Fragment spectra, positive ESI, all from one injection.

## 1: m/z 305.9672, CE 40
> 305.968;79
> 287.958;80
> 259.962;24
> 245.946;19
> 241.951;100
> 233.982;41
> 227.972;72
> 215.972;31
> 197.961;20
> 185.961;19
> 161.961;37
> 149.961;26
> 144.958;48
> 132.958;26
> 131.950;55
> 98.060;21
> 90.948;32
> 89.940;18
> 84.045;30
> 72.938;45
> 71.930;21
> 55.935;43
Reads as inorganic or metal-containing ion. (p = 0.80) The spectrum may be mixed. Eluted at 2.2 min.

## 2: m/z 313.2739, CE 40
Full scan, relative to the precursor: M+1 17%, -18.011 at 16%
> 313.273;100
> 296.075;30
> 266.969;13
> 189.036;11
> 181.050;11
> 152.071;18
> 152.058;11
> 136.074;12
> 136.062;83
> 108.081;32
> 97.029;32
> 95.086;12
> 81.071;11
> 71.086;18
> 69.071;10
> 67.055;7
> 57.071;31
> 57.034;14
Tentative composition C19H37O3+. This scan alone may not settle the call. Eluted at 2.2 min.

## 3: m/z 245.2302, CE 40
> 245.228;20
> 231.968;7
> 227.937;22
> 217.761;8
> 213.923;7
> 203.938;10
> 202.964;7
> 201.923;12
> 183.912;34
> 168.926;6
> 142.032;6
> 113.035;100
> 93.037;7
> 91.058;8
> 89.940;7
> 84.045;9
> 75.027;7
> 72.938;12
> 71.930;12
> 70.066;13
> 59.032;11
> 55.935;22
Unassigned. The spectrum may be mixed. Eluted at 2.2 min.

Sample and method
Source: Triticum aestivum
MS platform: Thermo Q Exactive HF-X Orbitrap
Run details: extract: 80% methanol; material: grain; strain: Zhengmai 7698; method: positive polarity, C18; sample source: wheat grains; chromatography: Reversed phase; Thermo Hypersil GOLD C18 (100 x 2.1mm, 1.9um)
Study: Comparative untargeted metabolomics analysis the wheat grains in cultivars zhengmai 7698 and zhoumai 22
